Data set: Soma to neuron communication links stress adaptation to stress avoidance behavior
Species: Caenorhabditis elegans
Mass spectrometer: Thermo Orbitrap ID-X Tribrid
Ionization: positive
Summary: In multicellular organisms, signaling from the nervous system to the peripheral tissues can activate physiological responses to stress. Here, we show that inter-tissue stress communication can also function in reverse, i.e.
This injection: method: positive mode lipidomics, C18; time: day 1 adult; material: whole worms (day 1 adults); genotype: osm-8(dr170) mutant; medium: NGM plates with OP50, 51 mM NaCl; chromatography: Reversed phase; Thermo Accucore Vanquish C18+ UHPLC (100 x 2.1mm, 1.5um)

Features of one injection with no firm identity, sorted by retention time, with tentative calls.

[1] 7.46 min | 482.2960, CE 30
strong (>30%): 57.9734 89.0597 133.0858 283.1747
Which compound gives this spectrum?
Composition C22H44NO10+; not identified further. A better scan would help confirm this. Estimated probability 0.95. The spectrum may be mixed.
Peak formulas, by exact mass: m/z 89.0597 C4H9O2+; m/z 133.0858 C6H13O3+; m/z 283.1747 C12H27O7+ (loss of C10H17NO3)

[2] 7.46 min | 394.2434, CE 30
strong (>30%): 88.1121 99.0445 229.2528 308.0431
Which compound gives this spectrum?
Best ion formula, uncertain: C18H36NO8+. Estimated probability 0.80. The spectrum may be mixed.
Peak formulas, by exact mass: m/z 88.1121 C5H14N+; m/z 99.0445 C5H7O2+; m/z 229.2528 C15H33O+ (loss of C3H3NO7)
Candidates for C18H32O8 [M+NH4]+, with the chance of each: C=CC(=O)OCCOCCOCCOCCOCCOCC1CCCO1, p=0.12; none of these, p=0.88

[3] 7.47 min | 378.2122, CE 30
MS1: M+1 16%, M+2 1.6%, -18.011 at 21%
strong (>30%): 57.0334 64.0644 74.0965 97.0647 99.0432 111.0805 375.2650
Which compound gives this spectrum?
Composition C17H32NO8+; not identified further. A better scan would help confirm this. Estimated probability 0.96.
Peak formulas, by exact mass: m/z 57.0334 C3H5O+; m/z 97.0647 C6H9O+; m/z 99.0432 C5H7O2+; m/z 111.0805 C7H11O+

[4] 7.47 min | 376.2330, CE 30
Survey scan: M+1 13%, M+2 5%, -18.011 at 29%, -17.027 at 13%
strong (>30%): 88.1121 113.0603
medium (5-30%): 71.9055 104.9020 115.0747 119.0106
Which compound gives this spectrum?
Composition C18H34NO7+; not identified further. A better scan would help confirm this. Estimated probability 0.91.
Peak formulas, by exact mass: m/z 88.1121 C5H14N+; m/z 113.0603 C6H9O2+; m/z 115.0747 C6H11O2+

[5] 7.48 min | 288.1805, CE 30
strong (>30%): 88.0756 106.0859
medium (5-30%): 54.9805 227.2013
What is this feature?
Composition C14H26NO5+; not identified further. A better scan would help confirm this. Estimated probability 0.96. The spectrum may be mixed.
Peak formulas, by exact mass: m/z 88.0756 C4H10NO+; m/z 106.0859 C4H12NO2+ (loss of C10H14O3)

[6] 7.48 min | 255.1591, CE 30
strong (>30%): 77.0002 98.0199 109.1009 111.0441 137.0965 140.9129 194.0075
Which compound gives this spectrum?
Best ion formula, uncertain: C14H23O4+. A better scan would help confirm this. Some main peaks are unassigned, so the spectrum may be mixed. The spectrum may be mixed.

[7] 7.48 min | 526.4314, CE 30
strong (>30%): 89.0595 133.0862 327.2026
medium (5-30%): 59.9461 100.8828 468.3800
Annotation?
C27H60NO8+; most likely C27H56O8 as [M+NH4]+. No structure assigned. A better scan would help confirm this. Estimated probability 0.83. The spectrum may be mixed.
Candidates for C27H56O8 [M+NH4]+, with the chance of each: CCCCCCCCCCCCCOCCOCCOCCOCCOCCOCCOCCO, p=0.21; CCCCCCCCCCCC(C)OCCOCCOCCOCCOCCOCCOCCO (in silico), p=0.05; none of these, p=0.74

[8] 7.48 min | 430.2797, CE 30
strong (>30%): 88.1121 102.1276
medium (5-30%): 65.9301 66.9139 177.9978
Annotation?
Low-mass fragments fit 102.1276 C6H16N+, 88.1121 C5H14N+. Ranked ion formulas (unconfirmed): C22H40NO7+, score 0.60. The spectrum may be mixed.

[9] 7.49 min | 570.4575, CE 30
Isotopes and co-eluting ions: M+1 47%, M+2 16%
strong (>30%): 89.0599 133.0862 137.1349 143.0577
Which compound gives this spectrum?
Composition C29H64NO9+; not identified further. Class: Organooxygen compounds. A better scan would help confirm this. Estimated probability 0.95.
Peak formulas, by exact mass: m/z 89.0599 C4H9O2+; m/z 133.0862 C6H13O3+

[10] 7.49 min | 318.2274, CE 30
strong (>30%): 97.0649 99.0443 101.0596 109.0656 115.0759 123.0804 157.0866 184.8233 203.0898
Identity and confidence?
Best ion formula, uncertain: C16H32NO5+. Estimated probability 0.83. The spectrum may be mixed.
Peak formulas, by exact mass: m/z 97.0649 C6H9O+; m/z 99.0443 C5H7O2+; m/z 101.0596 C5H9O2+; m/z 109.0656 C7H9O+; m/z 115.0759 C6H11O2+; m/z 123.0804 C8H11O+ (loss of C8H21NO4); m/z 157.0866 C8H13O3+ (loss of C8H19NO2)

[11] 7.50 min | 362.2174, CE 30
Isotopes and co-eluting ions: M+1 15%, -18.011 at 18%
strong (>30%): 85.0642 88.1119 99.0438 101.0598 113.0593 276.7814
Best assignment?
Best ion formula, uncertain: C17H32NO7+. A better scan would help confirm this. Estimated probability 0.88.
Peak formulas, by exact mass: m/z 85.0642 C5H9O+; m/z 88.1119 C5H14N+; m/z 99.0438 C5H7O2+; m/z 101.0598 C5H9O2+; m/z 113.0593 C6H9O2+

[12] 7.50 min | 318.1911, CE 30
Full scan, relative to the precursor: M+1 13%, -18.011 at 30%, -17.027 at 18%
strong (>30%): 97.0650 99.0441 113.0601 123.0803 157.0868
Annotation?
Best ion formula, uncertain: C15H28NO6+. Estimated probability 0.72.
Peak formulas, by exact mass: m/z 97.0650 C6H9O+; m/z 99.0441 C5H7O2+; m/z 113.0601 C6H9O2+; m/z 123.0803 C8H11O+ (loss of C7H17NO5)

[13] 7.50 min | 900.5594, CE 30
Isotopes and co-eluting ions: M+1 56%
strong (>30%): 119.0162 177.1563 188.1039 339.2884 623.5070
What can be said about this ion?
Tentatively the lipid PI 38:6 (C47H79O13P, [M+NH4]+). Estimated probability 0.68.
Peak formulas, by exact mass: m/z 339.2884 C21H39O3+; m/z 623.5070 C34H71O9+

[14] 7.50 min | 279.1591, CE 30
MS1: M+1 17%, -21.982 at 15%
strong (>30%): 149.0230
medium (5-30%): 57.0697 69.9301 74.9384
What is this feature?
C16H23O4+; most likely C16H22O4 as [M+H]+. No structure assigned. Class: Benzene and substituted derivatives. Estimated probability 0.73.
Peak formulas, by exact mass: m/z 57.0697 C4H9+; m/z 149.0230 C8H5O3+ (loss of C8H18O)
Candidates for C16H22O4 [M+H]+, with the chance of each: Dibutyl phthalate, CCCCOC(=O)c1ccccc1C(=O)OCCCC, p=0.30; Diisobutyl phthalate, CC(C)COC(=O)c1ccccc1C(=O)OCC(C)C, p=0.16; none of these, p=0.54

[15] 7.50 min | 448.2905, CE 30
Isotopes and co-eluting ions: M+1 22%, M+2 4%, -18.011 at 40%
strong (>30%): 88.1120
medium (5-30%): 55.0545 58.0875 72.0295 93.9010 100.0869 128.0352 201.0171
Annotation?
Low-mass fragments fit 100.0869 C4H10N3+, 88.1120 C5H14N+, 55.0545 C4H7+.

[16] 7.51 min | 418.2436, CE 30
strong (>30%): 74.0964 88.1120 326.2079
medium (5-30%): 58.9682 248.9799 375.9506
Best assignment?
Low-mass fragments fit 88.1120 C5H14N+, 74.0964 C4H12N+. Ranked ion formulas (unconfirmed): C20H36NO8+, score 0.31. The spectrum may be mixed.

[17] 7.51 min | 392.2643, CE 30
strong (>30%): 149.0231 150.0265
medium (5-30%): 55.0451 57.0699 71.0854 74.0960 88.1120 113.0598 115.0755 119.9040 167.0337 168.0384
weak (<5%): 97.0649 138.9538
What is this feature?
Best ion formula, uncertain: C19H38NO7+. This ion alone may not settle the call. Estimated probability 0.81. The spectrum may be mixed.
Peak formulas, by exact mass: m/z 57.0699 C4H9+; m/z 71.0854 C5H11+; m/z 74.0960 C4H12N+; m/z 88.1120 C5H14N+; m/z 97.0649 C6H9O+; m/z 113.0598 C6H9O2+; m/z 115.0755 C6H11O2+; m/z 149.0231 C8H5O3+; m/z 167.0337 C8H7O4+

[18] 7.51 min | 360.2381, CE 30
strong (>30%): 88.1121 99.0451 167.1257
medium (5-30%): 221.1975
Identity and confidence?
Best ion formula, uncertain: C18H34NO6+. A better scan would help confirm this. Estimated probability 0.83. The spectrum may be mixed.
Peak formulas, by exact mass: m/z 88.1121 C5H14N+

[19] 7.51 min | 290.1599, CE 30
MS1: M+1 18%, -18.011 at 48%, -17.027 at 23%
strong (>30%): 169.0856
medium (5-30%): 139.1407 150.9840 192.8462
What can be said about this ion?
Composition C13H24NO6+; not identified further. A better scan would help confirm this. Estimated probability 0.96.
Peak formulas, by exact mass: m/z 169.0856 C9H13O3+ (loss of C4H11NO3)

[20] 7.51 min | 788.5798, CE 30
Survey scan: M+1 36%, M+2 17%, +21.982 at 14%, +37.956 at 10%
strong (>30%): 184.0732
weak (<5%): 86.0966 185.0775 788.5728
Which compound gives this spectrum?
Probably PS O-37:2, C43H82NO9P, as [M+H]+. Estimated probability 0.70.
Peak formulas, by exact mass: m/z 184.0732 C5H15NO4P+; m/z 788.5728 C43H83NO9P+ precursor

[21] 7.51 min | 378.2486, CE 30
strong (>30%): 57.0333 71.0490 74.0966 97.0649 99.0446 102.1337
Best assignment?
Best ion formula, uncertain: C18H36NO7+. Estimated probability 0.81. The spectrum may be mixed.
Peak formulas, by exact mass: m/z 57.0333 C3H5O+; m/z 71.0490 C4H7O+; m/z 97.0649 C6H9O+; m/z 99.0446 C5H7O2+

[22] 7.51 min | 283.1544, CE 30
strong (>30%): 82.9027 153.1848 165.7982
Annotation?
Best ion formula, uncertain: C15H23O5+. A better scan would help confirm this. Some main peaks are unassigned, so the spectrum may be mixed. The spectrum may be mixed.

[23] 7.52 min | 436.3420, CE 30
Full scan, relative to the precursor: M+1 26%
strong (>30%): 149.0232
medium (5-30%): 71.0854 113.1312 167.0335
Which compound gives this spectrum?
C26H46NO4+; most likely C26H42O4 as [M+NH4]+. No structure assigned. Class: Benzene and substituted derivatives. Estimated probability 0.93.
Peak formulas, by exact mass: m/z 71.0854 C5H11+; m/z 149.0232 C8H5O3+; m/z 167.0335 C8H7O4+
Candidates for C26H42O4 [M+NH4]+, with the chance of each: Dinonyl phthalate, CCCCCCCCCOC(=O)c1ccccc1C(=O)OCCCCCCCCC, p=0.11; Octyl decyl phthalate, CCCCCCCCCCOC(=O)c1ccccc1C(=O)OCCCCCCCC, p=0.05; 1-O-heptyl 2-O-undecyl benzene-1,2-dicarboxylate, CCCCCCCCCCCOC(=O)c1ccccc1C(=O)OCCCCCCC, p=0.04; bis(2-ethylheptyl) benzene-1,2-dicarboxylate, CCCCCC(CC)COC(=O)c1ccccc1C(=O)OCC(CC)CCCCC, p=0.03; none of these, p=0.77

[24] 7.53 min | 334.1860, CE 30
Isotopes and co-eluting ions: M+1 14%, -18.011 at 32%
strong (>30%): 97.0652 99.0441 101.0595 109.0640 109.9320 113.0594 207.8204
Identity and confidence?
Best ion formula, uncertain: C15H28NO7+. A better scan would help confirm this. Estimated probability 0.87.
Peak formulas, by exact mass: m/z 97.0652 C6H9O+; m/z 99.0441 C5H7O2+; m/z 101.0595 C5H9O2+; m/z 109.0640 C7H9O+; m/z 113.0594 C6H9O2+

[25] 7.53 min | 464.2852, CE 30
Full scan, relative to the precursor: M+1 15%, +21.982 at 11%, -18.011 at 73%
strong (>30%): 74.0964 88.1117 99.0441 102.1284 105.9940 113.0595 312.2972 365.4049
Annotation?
Best ion formula, uncertain: C22H42NO9+. This ion alone may not settle the call. Estimated probability 0.73.
Peak formulas, by exact mass: m/z 74.0964 C4H12N+; m/z 88.1117 C5H14N+; m/z 99.0441 C5H7O2+; m/z 102.1284 C6H16N+; m/z 113.0595 C6H9O2+
